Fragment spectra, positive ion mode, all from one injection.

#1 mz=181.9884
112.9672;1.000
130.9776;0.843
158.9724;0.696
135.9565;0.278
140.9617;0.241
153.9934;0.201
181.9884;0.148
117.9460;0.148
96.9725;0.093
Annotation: Reads as inorganic or metal-containing ion. Elutes at 0.5 min.

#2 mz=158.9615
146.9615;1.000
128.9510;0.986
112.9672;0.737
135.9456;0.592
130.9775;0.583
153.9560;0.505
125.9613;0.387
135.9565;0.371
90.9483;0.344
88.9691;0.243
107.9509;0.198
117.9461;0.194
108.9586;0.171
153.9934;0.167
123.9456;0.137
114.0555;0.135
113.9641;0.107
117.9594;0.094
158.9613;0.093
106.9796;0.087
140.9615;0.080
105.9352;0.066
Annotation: Reads as inorganic or metal-containing ion. Elutes at 0.5 min.

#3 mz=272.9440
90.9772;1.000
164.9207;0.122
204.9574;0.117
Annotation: Reads as inorganic or metal-containing ion. Elutes at 0.6 min.

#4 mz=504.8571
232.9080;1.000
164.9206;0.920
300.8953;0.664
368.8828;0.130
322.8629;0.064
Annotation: Reads as inorganic or metal-containing ion. Elutes at 0.6 min.

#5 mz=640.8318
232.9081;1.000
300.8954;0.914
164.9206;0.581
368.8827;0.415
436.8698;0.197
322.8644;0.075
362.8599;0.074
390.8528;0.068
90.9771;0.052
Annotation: Reads as inorganic or metal-containing ion. Elutes at 0.6 min.

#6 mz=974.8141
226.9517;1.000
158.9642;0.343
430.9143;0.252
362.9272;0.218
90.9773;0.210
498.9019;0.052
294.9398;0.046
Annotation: Probably not a sample metabolite as such: salt cluster ion, C14H10O24F6Na13+. Elutes at 0.7 min.

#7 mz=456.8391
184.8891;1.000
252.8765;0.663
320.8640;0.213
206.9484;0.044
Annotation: Reads as inorganic or metal-containing ion. Elutes at 0.7 min.

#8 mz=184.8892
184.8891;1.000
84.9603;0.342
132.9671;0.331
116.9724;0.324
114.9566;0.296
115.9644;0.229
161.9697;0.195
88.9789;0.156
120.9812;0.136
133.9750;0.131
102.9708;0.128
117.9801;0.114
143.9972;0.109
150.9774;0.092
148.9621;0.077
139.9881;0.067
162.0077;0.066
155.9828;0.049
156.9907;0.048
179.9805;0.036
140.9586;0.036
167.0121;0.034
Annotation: Reads as inorganic or metal-containing ion. Elutes at 0.7 min.

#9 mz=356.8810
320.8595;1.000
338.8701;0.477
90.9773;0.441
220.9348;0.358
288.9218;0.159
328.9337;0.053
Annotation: Reads as inorganic or metal-containing ion. Elutes at 0.7 min.

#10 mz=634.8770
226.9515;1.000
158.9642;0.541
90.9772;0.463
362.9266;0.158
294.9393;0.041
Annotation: Reads as inorganic or metal-containing ion. Elutes at 0.8 min.

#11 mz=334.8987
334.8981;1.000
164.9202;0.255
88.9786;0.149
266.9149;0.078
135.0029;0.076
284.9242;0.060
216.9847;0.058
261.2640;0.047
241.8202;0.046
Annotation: Reads as inorganic or metal-containing ion. Elutes at 0.8 min.

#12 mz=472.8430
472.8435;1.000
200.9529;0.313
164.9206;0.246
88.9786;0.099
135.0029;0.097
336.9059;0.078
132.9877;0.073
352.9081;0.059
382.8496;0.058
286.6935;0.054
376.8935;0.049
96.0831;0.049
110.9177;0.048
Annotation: Reads as inorganic or metal-containing ion. Elutes at 0.8 min.

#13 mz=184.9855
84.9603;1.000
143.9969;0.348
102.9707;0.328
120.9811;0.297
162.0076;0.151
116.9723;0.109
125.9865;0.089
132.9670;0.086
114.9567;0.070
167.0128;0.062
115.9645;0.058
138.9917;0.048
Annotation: Reads as inorganic or metal-containing ion. Elutes at 2.0 min.

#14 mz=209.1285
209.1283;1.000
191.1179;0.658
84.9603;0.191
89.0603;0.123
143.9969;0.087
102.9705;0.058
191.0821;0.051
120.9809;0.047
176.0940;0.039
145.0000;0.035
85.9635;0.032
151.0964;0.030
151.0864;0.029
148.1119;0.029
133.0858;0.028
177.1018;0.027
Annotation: Ion formula probably C11H17N2O2+. Elutes at 2.4 min.
Peak formulas, by exact mass: 209.1283: precursor; 191.1179: C11H15N2O+ (loss of H2O); 177.1018: C10H13N2O+ (loss of CH4O); 151.0864: C8H11N2O+ (loss of C3H6O); 148.1119: C10H14N+ (loss of CH3NO2)

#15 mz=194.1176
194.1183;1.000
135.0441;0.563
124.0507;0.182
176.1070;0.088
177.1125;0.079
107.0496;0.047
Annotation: The ion is C11H16NO2+. A better scan would help confirm this. Elutes at 2.5 min.
Peak formulas, by exact mass: 194.1183: precursor; 176.1070: C11H14NO+ (loss of H2O); 135.0441: C8H7O2+ (loss of C3H9N); 107.0496: C7H7O+ (loss of C4H9NO)
Chance of each structure: isoproterenol, CC(C)NCC(O)c1ccc(O)c(O)c1 as [M+H-H2O]+: 13%; 2-phenyl-2-(propan-2-ylamino)acetic acid, CC(C)NC(C(=O)O)c1ccccc1 as [M+H]+: 5%; (4-carboxyphenyl)methyl-trimethylazanium, C[N+](C)(C)Cc1ccc(C(=O)O)cc1 as [M]+: 5%; 2-phenyl-2-(propylamino)acetic acid, CCCNC(C(=O)O)c1ccccc1 as [M+H]+: 4%; not listed: 73%

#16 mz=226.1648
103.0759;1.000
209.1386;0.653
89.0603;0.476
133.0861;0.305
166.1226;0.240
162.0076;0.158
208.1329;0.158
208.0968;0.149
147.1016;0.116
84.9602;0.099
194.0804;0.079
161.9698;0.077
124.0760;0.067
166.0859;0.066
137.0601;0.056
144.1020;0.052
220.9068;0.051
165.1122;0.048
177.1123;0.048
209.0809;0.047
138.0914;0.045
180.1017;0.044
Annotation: [M+NH4]+ of C9H20O5; best candidate, uncertain: COCCOCCOCCOCCO. Class: Organooxygen compounds. Elutes at 2.9 min.
Peak formulas, by exact mass: 209.1386: C9H21O5+ (loss of NH3); 177.1123: C8H17O4+ (loss of CH7NO); 165.1122: C7H17O4+ (loss of C2H7NO); 147.1016: C7H15O3+ (loss of C2H9NO2); 133.0861: C6H13O3+ (loss of C3H11NO2); 103.0759: C5H11O2+; 89.0603: C4H9O2+
Chance of each structure for C9H20O5 [M+NH4]+: COCCOCCOCCOCCO: 67%; not listed: 33%

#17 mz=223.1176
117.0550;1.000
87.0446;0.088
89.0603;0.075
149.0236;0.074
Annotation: Likely formula C9H18O6 ([M+H]+, ion C9H19O6+). A better scan would help confirm this. Elutes at 2.9 min.
Peak formulas, by exact mass: 117.0550: C5H9O3+; 89.0603: C4H9O2+; 87.0446: C4H7O2+

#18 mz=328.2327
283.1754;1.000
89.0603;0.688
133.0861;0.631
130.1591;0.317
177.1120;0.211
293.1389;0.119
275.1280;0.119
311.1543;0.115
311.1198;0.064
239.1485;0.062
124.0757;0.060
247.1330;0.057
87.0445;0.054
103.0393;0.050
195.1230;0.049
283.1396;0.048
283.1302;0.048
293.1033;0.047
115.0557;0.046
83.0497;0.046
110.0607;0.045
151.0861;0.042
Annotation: Ion formula probably C14H34NO7+. A better scan would help confirm this. Elutes at 2.9 min.
Peak formulas, by exact mass: 283.1754: C12H27O7+ (loss of C2H7N); 195.1230: C8H19O5+; 177.1120: C8H17O4+; 133.0861: C6H13O3+; 103.0393: C4H7O3+; 89.0603: C4H9O2+; 87.0445: C4H7O2+; 83.0497: C5H7O+

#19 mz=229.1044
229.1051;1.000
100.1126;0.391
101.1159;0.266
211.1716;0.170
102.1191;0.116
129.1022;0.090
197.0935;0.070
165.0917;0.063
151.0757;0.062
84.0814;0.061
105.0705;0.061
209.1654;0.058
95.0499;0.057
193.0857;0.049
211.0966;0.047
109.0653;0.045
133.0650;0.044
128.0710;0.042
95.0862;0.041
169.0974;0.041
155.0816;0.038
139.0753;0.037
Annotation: Small ions: 169.0974 C8H13N2O2+, 155.0816 C7H11N2O2+, 105.0705 C8H9+. Elutes at 3.0 min.

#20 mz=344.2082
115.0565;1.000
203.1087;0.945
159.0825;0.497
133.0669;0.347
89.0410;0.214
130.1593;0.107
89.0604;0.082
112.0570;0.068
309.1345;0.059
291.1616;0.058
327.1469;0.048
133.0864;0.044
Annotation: Small ions: 130.1593 C8H20N+, 89.0604 C4H9O2+. Elutes at 3.0 min.

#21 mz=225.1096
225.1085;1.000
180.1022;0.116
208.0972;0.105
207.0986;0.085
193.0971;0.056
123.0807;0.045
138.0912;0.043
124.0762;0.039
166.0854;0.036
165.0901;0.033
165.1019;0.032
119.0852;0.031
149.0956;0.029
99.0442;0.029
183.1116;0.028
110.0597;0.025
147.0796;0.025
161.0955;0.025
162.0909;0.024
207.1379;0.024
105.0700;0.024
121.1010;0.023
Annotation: Mass differences fit H2O to 207.0986, C2H4O2 to 165.0901. Small ions: 99.0442 C5H7O2+. Elutes at 3.0 min.

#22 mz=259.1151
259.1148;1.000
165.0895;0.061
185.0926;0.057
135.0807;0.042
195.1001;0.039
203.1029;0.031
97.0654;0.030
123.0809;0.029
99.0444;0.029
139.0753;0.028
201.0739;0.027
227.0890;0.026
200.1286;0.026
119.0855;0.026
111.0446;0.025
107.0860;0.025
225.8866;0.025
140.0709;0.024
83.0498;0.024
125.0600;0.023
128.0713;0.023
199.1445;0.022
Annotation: Ion formula probably C10H20NaO6+. Elutes at 3.0 min.
Peak formulas, by exact mass: 259.1148: precursor; 227.0890: C9H16NaO5+ (loss of CH4O); 201.0739: C7H14NaO5+ (loss of C3H6O); 195.1001: C9H16NaO3+ (loss of CH2O2 + H2O); 165.0895: C8H14NaO2+ (loss of C2H6O4); 139.0753: C8H11O2+; 135.0807: C9H11O+; 125.0600: C7H9O2+; 123.0809: C8H11O+; 119.0855: C9H11+; 111.0446: C6H7O2+; 107.0860: C8H11+; 99.0444: C5H7O2+; 97.0654: C6H9O+; 83.0498: C5H7O+
Chance of each structure for C10H20O6 [M+Na]+: 2,3,4,6-tetra-o-methyl-galactose, COCC(O)C(OC)C(OC)C(C=O)OC: 13%; COCC1OC(O)C(OC)C(OC)C1OC: 4%; not listed: 83%

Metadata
Source given for the study: environmental samples
MS platform: Q Exactive
Preparation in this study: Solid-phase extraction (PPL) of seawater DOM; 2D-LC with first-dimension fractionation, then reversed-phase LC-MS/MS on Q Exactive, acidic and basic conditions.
Sample: material: seawater dissolved organic matter; setting: surface seawater, pier; method: acidic mobile phase
Study: 2D-DOM I
Tags: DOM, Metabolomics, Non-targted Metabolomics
